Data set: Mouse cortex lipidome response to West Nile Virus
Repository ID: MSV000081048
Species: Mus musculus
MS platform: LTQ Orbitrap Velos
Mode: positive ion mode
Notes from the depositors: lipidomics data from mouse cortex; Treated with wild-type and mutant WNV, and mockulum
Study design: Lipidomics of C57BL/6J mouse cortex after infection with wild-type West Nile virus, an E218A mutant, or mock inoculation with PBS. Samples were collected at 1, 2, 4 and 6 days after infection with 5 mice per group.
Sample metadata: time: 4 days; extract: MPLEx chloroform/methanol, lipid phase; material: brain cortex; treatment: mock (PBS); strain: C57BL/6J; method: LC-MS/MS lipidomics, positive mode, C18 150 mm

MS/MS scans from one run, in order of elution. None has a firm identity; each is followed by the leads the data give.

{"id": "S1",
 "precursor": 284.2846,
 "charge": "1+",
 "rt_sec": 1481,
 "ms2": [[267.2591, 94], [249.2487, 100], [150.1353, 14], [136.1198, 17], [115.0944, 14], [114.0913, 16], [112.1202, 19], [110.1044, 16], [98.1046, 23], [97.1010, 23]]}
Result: Neutral losses: NH3 to 267.2591, H2O + NH3 to 249.2487.

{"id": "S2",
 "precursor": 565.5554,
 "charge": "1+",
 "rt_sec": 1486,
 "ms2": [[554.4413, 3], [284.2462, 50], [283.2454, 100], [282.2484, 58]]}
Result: Ion formula probably C36H71N2O2+. The selected precursor is its M+2 isotope peak.

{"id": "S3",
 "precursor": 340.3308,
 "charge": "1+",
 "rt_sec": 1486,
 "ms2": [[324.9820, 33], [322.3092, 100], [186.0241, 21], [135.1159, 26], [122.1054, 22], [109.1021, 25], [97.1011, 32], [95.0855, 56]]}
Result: Composition C20H42N3O+; not identified further.

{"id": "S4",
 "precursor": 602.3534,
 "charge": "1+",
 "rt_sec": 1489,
 "ms2": [[602.3556, 100, "C34H49N3NaO5+ (precursor)"], [384.1892, 29, "C19H27N3NaO4+"], [241.1560, 4, "C15H22NaO+"], [219.1741, 26, "C15H23O+ from *Cc1cc(C(C)(C)C)c(O)c(C(C)(C)C)c1"], [166.0222, 37, "C4H5N3NaO3+"]]}
Result: Likely Cn1c(=O)n(Cc2cc(C(C)(C)C)c(O)c(C(C)(C)C)c2)c(=O)n(Cc2cc(C(C)(C)C)c(O)c(C(C)(C)C)c2)c1=O (C34H49N3O5, [M+Na]+). Class: Benzene and substituted derivatives.
Structure candidates for C34H49N3O5 [M+Na]+, most likely first: Cn1c(=O)n(Cc2cc(C(C)(C)C)c(O)c(C(C)(C)C)c2)c(=O)n(Cc2cc(C(C)(C)C)c(O)c(C(C)(C)C)c2)c1=O: 77%; other: 23%

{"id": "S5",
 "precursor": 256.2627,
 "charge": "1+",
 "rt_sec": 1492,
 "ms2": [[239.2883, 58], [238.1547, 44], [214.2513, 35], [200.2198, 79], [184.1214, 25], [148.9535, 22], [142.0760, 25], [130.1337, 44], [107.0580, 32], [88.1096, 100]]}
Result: Ion formula probably C16H34NO+. A better scan would help confirm this.

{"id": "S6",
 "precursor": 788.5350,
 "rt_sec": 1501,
 "ms2": [[227.2001, 100, "C14H27O2+"], [184.0730, 47, "C5H15NO4P+"], [177.1119, 10], [133.0857, 43], [131.0701, 3], [117.0908, 4, "C6H13O2+"]]}
Result: Probably PS 36:2, C42H78NO10P, as [M+H]+.

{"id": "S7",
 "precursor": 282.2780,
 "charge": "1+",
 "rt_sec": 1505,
 "ms2": [[282.2788, 100, "C18H36NO+ (precursor)"], [265.2522, 35, "C18H33O+ (loss of NH3)"], [247.2417, 37, "C18H31+ (loss of H2O + NH3)"], [149.1323, 12, "C11H17+"], [135.1167, 13, "C10H15+"], [128.1068, 10, "C7H14NO+"], [114.0913, 12, "C6H12NO+"], [111.1168, 11, "C8H15+"], [97.1012, 16, "C7H13+"], [95.0855, 10, "C7H11+"]]}
Result: Tentatively the lipid FA 18:1 amide (C18H35NO, [M+H]+).

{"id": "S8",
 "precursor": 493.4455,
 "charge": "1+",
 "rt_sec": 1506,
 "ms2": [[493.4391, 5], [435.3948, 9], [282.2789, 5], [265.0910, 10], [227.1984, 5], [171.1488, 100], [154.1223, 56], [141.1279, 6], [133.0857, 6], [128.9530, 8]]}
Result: Fragments with one fitting formula: 141.1279 C9H17O+. Formula candidates: C29H57N4O2+ (62% of fragment height).

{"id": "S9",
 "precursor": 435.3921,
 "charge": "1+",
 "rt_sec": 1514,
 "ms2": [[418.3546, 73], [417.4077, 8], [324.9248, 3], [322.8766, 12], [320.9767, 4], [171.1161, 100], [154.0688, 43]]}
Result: Ion formula probably C27H51N2O2+. A better scan would help confirm this.

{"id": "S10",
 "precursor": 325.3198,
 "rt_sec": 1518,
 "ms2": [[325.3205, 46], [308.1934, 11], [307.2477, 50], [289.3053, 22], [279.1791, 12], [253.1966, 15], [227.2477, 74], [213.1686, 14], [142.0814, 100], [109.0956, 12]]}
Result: Composition C20H41N2O+; not identified further. A better scan would help confirm this. Some main peaks are unassigned, so the spectrum may be mixed.

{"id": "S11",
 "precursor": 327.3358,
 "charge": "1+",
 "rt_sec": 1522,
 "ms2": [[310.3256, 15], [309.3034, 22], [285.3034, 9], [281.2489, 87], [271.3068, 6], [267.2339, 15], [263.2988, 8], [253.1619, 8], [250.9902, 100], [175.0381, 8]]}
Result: Composition C20H43N2O+; not identified further. A better scan would help confirm this. Some main peaks are unassigned, so the spectrum may be mixed.

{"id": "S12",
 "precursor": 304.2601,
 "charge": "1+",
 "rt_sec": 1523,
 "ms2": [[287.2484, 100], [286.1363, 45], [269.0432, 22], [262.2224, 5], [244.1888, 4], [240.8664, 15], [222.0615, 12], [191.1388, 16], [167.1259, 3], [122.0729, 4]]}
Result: Composition C18H35NNaO+; not identified further. Another ion of the same compound would help confirm this. Some main peaks are unassigned, so the spectrum may be mixed.

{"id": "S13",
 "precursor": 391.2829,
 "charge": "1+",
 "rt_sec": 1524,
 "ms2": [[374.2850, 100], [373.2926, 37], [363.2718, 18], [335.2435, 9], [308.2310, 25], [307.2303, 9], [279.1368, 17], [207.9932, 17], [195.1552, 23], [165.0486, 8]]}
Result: Ion formula probably C24H39O4+.

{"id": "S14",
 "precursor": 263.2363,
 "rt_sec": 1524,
 "ms2": [[263.2369, 100, "C18H31O+ (precursor)"], [245.2262, 24, "C18H29+ (loss of H2O)"], [165.1636, 4, "C12H21+ (loss of C6H10O)"], [163.1480, 4, "C12H19+"], [149.1324, 4, "C11H17+"], [137.1324, 6, "C10H17+"], [123.1168, 10, "C9H15+"], [121.1012, 5, "C9H13+"], [109.1012, 15, "C8H13+"], [95.0856, 14, "C7H11+"]]}
Result: Composition C18H31O+; not identified further. Class: Fatty Acyls.

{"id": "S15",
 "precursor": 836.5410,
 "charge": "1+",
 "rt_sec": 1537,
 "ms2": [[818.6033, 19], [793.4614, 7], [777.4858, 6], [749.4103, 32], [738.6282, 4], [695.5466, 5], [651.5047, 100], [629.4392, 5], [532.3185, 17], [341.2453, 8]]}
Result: Composition C46H79NO10P+; not identified further. A better scan would help confirm this.

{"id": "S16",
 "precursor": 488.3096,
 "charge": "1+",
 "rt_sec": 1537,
 "ms2": [[488.3045, 4], [445.2681, 100, "C21H43NaO6P+ (loss of C2H5N)"], [427.2578, 5, "C21H41NaO5P+ (loss of C2H7NO)"], [195.0026, 4, "C3H9NaO6P+"], [176.9921, 25, "C3H7NaO5P+"], [145.9975, 4]]}
Result: Probably LPE O-18:1, C23H48NO6P, as [M+Na]+.

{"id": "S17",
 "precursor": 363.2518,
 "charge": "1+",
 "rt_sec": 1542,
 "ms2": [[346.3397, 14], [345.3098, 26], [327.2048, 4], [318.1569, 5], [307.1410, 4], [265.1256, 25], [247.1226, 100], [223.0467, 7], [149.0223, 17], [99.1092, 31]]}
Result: Ion formula probably C22H35O4+. A better scan would help confirm this. Some main peaks are unassigned, so the spectrum may be mixed.

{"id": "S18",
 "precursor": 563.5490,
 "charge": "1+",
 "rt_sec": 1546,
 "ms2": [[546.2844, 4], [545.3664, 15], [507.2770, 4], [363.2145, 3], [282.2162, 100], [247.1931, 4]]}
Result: Ion formula probably C36H71N2O2+. Another ion of the same compound would help confirm this. Some main peaks are unassigned, so the spectrum may be mixed.

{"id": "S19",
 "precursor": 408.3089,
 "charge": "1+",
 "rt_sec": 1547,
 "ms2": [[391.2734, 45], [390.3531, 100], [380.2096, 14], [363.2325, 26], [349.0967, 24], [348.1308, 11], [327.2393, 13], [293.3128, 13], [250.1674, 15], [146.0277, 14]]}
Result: Ion formula probably C24H42NO4+.

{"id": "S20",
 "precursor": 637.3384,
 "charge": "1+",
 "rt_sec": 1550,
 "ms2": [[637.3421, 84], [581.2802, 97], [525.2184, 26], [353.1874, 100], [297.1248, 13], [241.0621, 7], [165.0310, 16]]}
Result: Unknown.

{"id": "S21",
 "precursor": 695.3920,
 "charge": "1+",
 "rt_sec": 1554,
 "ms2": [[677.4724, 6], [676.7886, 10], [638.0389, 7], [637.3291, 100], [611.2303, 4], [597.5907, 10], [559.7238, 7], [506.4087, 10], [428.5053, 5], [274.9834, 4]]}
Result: Formula candidates: C32H59N2O14+ (43% of fragment height).

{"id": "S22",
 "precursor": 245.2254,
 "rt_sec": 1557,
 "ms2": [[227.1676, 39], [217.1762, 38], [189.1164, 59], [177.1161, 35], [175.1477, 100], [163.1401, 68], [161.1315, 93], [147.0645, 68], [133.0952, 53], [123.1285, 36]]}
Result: Ion formula probably C18H29+. Another ion of the same compound would help confirm this. Some main peaks are unassigned, so the spectrum may be mixed.

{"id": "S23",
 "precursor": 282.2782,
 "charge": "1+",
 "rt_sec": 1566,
 "ms2": [[282.2788, 100, "C18H36NO+ (precursor)"], [265.2522, 33, "C18H33O+ (loss of NH3)"], [247.2417, 38, "C18H31+ (loss of H2O + NH3)"], [149.1324, 12, "C11H17+"], [135.1167, 13, "C10H15+"], [128.1068, 9, "C7H14NO+"], [114.0912, 12, "C6H12NO+"], [111.1168, 12, "C8H15+"], [97.1012, 17, "C7H13+"], [95.0855, 11, "C7H11+"]]}
Result: Tentatively the lipid FA 18:1 amide (C18H35NO, [M+H]+).

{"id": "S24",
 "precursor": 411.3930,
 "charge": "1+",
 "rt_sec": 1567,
 "ms2": [[313.3213, 100, "C19H41N2O+ (loss of C6H10O)"], [282.2427, 93, "C17H32NO2+"], [184.1695, 30, "C11H22NO+"], [172.1695, 11, "C10H22NO+"], [142.1590, 24, "C9H20N+"]]}
Result: C25H51N2O2+; most likely C25H50N2O2 as [M+H]+. No structure assigned. Class: Fatty Acyls.

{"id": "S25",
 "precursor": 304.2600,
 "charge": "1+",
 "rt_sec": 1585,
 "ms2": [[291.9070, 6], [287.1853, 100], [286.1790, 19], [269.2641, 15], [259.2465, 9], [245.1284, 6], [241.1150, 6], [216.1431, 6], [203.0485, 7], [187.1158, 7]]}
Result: Composition C18H35NNaO+; not identified further. Another ion of the same compound would help confirm this. Some main peaks are unassigned, so the spectrum may be mixed.

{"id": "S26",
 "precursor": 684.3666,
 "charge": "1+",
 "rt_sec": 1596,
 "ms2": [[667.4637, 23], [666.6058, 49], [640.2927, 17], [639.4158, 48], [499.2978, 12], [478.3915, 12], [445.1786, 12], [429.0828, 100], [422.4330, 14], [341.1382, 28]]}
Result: Reads as siloxane background ion. A better scan would help confirm this.

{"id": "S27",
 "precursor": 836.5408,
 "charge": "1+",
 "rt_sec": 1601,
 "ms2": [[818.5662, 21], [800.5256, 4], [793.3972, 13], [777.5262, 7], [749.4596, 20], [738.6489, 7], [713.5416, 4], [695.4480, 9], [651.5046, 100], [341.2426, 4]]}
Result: Composition C46H79NO10P+; not identified further. A better scan would help confirm this.

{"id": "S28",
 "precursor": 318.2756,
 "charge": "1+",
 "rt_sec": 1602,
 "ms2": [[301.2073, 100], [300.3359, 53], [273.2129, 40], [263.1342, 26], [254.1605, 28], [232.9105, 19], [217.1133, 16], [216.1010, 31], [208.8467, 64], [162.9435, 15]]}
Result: Ion formula probably C19H37NNaO+. A better scan would help confirm this. Some main peaks are unassigned, so the spectrum may be mixed.

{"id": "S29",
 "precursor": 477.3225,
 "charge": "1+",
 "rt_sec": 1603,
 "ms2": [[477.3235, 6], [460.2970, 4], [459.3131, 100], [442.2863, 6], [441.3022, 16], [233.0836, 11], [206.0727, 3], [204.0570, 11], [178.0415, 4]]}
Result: Neutral losses: H2O to 459.3131, 2 H2O to 441.3022. Formula candidates: C28H46ClN2O2+ (100% of fragment height); C29H41N4O2+ (97% of fragment height). If right, neutral C28H45ClN2O2, [M+H]+. Under C28H46ClN2O2+: fragments: 460.2970 C28H43ClNO2+, 459.3131 C28H44ClN2O+, 442.2863 C28H41ClNO+, 441.3022 C28H42ClN2+, 233.0836 C13H14ClN2+, 204.0570 C12H11ClN+, 178.0415 C10H9ClN+.

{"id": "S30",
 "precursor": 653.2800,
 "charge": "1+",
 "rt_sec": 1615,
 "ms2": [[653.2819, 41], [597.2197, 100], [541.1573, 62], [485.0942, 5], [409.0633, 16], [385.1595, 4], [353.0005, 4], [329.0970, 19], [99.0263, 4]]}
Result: Neutral losses: C4H8 to 597.2197. Formula candidates: C36H42N2NaO8+ (95% of fragment height).
